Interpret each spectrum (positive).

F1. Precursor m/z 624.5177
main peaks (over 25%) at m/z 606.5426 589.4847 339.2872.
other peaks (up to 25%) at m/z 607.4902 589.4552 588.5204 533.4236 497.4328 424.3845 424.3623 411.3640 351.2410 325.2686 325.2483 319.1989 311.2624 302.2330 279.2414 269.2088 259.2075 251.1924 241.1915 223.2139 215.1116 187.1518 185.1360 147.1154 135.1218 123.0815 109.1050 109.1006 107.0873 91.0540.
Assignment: Best ion formula, uncertain: C37H70NO6+. This scan alone may not settle the call. Estimated probability 0.69. Observed at 10.0 min.
Peak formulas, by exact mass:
- 339.2872: C21H39O3+
- 497.4328: C34H57O2+
- 589.4847: C37H65O5+ (loss of H2O + NH3)

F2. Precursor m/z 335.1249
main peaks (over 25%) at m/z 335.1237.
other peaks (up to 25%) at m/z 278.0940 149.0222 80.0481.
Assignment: Ion formula C19H20NaO4+; adduct and structure open. This ion alone may not settle the call. Observed at 10.0 min.

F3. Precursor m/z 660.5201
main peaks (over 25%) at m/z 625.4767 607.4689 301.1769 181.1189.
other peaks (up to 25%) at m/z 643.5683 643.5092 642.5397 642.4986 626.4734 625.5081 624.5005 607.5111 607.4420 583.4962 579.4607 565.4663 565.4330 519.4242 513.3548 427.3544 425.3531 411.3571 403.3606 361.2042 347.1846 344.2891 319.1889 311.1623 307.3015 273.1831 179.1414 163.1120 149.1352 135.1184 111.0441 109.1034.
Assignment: Best ion formula, uncertain: C40H70NO6+. Estimated probability 0.84. Observed at 10.0 min.
Peak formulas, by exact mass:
- 111.0441: C6H7O2+
- 273.1831: C18H25O2+
- 301.1769: C19H25O3+
- 307.3015: C21H39O+
- 319.1889: C19H27O4+
- 347.1846: C20H27O5+
- 403.3606: C27H47O2+
- 427.3544: C29H47O2+
- 565.4663: C38H61O3+ (loss of C2H9NO3)
- 579.4607: C35H63O6+ (loss of C5H7N)
- 583.4962: C35H67O6+ (loss of C5H3N)
- 607.4689: C40H63O4+ (loss of 2 H2O + NH3)
- 624.5005: C40H66NO4+ (loss of 2 H2O)
- 625.4767: C40H65O5+ (loss of H2O + NH3)
- 626.4734: C39H64NO5+ (loss of CH6O)

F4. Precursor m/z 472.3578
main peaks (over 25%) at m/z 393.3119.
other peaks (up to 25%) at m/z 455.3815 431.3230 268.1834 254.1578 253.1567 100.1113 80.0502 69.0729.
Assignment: Small ions: 100.1113 C6H14N+, 80.0502 C5H6N+. No confident formula. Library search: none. Observed at 10.0 min.

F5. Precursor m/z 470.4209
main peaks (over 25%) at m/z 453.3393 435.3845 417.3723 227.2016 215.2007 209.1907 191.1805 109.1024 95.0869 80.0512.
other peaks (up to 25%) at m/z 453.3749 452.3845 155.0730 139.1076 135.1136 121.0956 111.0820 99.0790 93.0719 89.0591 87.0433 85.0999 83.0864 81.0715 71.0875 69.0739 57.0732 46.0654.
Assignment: Ion formula C28H56NO4+; adduct and structure open. Estimated probability 1.00. Observed at 10.0 min.
Peak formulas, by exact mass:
- 81.0715: C6H9+
- 83.0864: C6H11+
- 85.0999: C6H13+
- 87.0433: C4H7O2+
- 95.0869: C7H11+
- 109.1024: C8H13+
- 111.0820: C7H11O+
- 191.1805: C14H23+
- 209.1907: C14H25O+
- 215.2007: C13H27O2+
- 227.2016: C14H27O2+
- 417.3723: C28H49O2+ (loss of 2 H2O + NH3)
- 435.3845: C28H51O3+ (loss of H2O + NH3)

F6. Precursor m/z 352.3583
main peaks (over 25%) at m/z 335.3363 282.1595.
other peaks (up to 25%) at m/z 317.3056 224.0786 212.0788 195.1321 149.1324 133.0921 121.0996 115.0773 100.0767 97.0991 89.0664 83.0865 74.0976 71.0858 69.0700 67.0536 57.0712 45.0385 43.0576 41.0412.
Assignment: Small ions: 74.0976 C4H12N+, 71.0858 C5H11+, 69.0700 C5H9+, 57.0712 C4H9+. No confident formula. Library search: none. Observed at 10.0 min.

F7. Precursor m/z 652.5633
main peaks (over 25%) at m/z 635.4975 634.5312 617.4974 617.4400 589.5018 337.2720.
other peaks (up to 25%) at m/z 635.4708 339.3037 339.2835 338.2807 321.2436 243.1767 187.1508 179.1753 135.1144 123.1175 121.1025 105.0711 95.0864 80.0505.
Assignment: Small ions: 123.1175 C9H15+, 121.1025 C9H13+, 95.0864 C7H11+, 80.0505 C5H6N+. No confident formula. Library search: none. Observed at 10.0 min.

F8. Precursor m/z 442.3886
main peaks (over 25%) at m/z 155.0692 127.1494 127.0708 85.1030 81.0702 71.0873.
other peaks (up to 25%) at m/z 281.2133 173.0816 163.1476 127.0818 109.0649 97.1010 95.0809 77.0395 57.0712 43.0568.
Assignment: [M+NH4]+ of C26H48O4; best candidate, uncertain: DINCH, CC(C)CCCCCCOC(=O)C1CCCCC1C(=O)OCCCCCCC(C)C. Class: Fatty Acyls. Estimated probability 0.64. Observed at 10.0 min.
Peak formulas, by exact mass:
- 57.0712: C4H9+
- 81.0702: C6H9+
- 97.1010: C7H13+
- 109.0649: C7H9O+
- 127.1494: C9H19+
- 155.0692: C8H11O3+
- 163.1476: C12H19+
- 173.0816: C8H13O4+
Candidates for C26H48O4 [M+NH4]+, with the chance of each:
- DINCH, CC(C)CCCCCCOC(=O)C1CCCCC1C(=O)OCCCCCCC(C)C 0.64
- bis(3,5,5-trimethylhexyl) cyclohexane-1,2-dicarboxylate, CC(CCOC(=O)C1CCCCC1C(=O)OCCC(C)CC(C)(C)C)CC(C)(C)C 0.10
- dinonyl cyclohexane-1,2-dicarboxylate, CCCCCCCCCOC(=O)C1CCCCC1C(=O)OCCCCCCCCC 0.05
- bis(2,6-dimethylheptyl) cyclohexane-1,2-dicarboxylate, CC(C)CCCC(C)COC(=O)C1CCCCC1C(=O)OCC(C)CCCC(C)C 0.04
- bis(4-methyloctyl) (1R,2S)-cyclohexane-1,2-dicarboxylate, CCCCC(C)CCCOC(=O)C1CCCCC1C(=O)OCCCC(C)CCCC 0.04
- something else 0.13

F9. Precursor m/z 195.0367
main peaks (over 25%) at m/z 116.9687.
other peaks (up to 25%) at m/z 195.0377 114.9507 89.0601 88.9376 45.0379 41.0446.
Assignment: Reads as inorganic or metal-containing ion. Estimated probability 0.80. Observed at 10.0 min.

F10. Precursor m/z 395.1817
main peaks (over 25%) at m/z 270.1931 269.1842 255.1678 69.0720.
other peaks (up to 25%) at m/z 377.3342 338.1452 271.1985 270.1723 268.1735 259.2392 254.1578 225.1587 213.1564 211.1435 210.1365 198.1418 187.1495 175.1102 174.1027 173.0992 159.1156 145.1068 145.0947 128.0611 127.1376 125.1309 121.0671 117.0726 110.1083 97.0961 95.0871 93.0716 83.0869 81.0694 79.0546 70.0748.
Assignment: Small ions: 125.1309 C9H17+, 83.0869 C6H11+, 79.0546 C6H7+. No confident formula. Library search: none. Observed at 10.0 min.

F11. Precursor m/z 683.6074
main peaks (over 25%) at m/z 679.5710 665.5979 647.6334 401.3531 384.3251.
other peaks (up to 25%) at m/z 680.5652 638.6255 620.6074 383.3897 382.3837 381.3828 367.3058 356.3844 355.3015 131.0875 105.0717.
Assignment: Precursor loses H2O to 665.5979, HCl to 647.6334. Tentative formulas, best first: C44H79N2O3+ (score 0.34, explains 69%). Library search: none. Observed at 10.1 min.

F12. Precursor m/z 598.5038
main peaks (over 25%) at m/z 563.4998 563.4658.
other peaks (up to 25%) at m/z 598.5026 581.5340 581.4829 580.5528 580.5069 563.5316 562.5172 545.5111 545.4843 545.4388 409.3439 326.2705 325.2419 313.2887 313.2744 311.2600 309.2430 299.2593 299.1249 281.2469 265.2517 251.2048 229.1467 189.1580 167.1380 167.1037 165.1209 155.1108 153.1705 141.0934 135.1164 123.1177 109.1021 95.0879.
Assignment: Best ion formula, uncertain: C35H68NO6+. Estimated probability 0.63. Observed at 10.0 min.
Peak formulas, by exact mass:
- 123.1177: C9H15+
- 265.2517: C18H33O+
- 281.2469: C18H33O2+
- 309.2430: C19H33O3+
- 313.2744: C19H37O3+
- 563.4658: C35H63O5+ (loss of H2O + NH3)
- 598.5026: C35H68NO6+ precursor

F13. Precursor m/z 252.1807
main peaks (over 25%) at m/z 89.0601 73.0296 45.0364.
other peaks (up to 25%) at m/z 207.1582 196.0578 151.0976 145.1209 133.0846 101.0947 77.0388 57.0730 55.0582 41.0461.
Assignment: [M+NH4]+ of C11H22O5; best candidate, uncertain: 2-[2-(2-butoxyethoxy)ethoxy]ethyl formate, CCCCOCCOCCOCCOC=O. Class: Carboxylic acids and derivatives. Estimated probability 0.60. Observed at 10.0 min.
Peak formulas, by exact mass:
- 73.0296: C3H5O2+
- 77.0388: C6H5+
- 89.0601: C4H9O2+
- 101.0947: C6H13O+
- 133.0846: C6H13O3+
- 145.1209: C8H17O2+
- 151.0976: C6H15O4+
- 207.1582: C10H23O4+ (loss of CH3NO)
Candidates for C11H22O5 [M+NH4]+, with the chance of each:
- 2-[2-(2-butoxyethoxy)ethoxy]ethyl formate, CCCCOCCOCCOCCOC=O 0.60
- something else 0.40

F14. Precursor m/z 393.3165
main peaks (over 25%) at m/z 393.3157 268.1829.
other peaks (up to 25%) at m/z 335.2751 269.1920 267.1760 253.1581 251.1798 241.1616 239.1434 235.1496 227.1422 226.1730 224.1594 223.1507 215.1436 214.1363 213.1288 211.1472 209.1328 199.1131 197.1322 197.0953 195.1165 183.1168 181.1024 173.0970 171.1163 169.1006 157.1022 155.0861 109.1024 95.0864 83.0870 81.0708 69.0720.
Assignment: [M+H]+ of C28H40O; best candidate, uncertain: Ergosta-4,6,8(14),22-tetraen-3-one, CC(C)C(C)C=CC(C)C1CCC2=C3C=CC4=CC(=O)CCC4(C)C3CCC21C. Estimated probability 0.66. Observed at 10.0 min.
Peak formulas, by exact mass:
- 83.0870: C6H11+
- 183.1168: C14H15+
- 197.1322: C15H17+
- 199.1131: C14H15O+
- 209.1328: C16H17+
- 211.1472: C16H19+
- 253.1581: C18H21O+
- 267.1760: C19H23O+
- 269.1920: C19H25O+
- 393.3157: C28H41O+ precursor
Candidates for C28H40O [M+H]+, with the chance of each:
- Ergosta-4,6,8(14),22-tetraen-3-one, CC(C)C(C)C=CC(C)C1CCC2=C3C=CC4=CC(=O)CCC4(C)C3CCC21C 0.66
- something else 0.34

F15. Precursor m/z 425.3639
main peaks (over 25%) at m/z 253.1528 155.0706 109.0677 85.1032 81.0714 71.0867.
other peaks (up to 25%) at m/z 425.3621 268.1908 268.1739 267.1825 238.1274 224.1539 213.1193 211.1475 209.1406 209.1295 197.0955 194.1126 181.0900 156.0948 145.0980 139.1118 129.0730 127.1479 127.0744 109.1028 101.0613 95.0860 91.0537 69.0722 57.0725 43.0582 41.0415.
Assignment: [M+H]+ of C26H48O4, probably DINCH, CC(C)CCCCCCOC(=O)C1CCCCC1C(=O)OCCCCCCC(C)C. Estimated probability 0.71. Observed at 10.0 min.
Peak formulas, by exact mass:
- 71.0867: C5H11+ (piece *CCC(C)C)
- 81.0714: C6H9+
- 95.0860: C7H11+
- 127.0744: C7H11O2+
- 127.1479: C9H19+ (piece *CCCCCCC(C)C)
- 155.0706: C8H11O3+
- 211.1475: C16H19+
- 425.3621: C26H49O4+ precursor
Candidates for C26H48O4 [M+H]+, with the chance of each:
- DINCH, CC(C)CCCCCCOC(=O)C1CCCCC1C(=O)OCCCCCCC(C)C 0.71
- bis(3,5,5-trimethylhexyl) cyclohexane-1,2-dicarboxylate, CC(CCOC(=O)C1CCCCC1C(=O)OCCC(C)CC(C)(C)C)CC(C)(C)C 0.09
- something else 0.20

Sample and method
Source given for the study: unidentified soil organisms
Instrument: TripleTOF 5600
Method: positive mode, TripleTOF 5600
Material: soil
Dataset: Nitrogen deposition soil samples
